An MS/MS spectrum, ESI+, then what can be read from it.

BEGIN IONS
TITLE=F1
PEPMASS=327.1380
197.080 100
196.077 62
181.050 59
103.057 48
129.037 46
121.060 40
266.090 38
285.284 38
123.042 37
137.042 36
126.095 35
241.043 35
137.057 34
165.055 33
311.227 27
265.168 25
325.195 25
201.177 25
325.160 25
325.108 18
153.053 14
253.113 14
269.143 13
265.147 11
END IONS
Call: Best ion formula, uncertain: C14H24NaO7+. The call may need more than this one scan. Retention 243 s.

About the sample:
Mass spectrometer: maXis
Sample metadata: run type: blank
Dataset: Staphylococcus aureus SA113 - Mice atopic dermatitis experiments
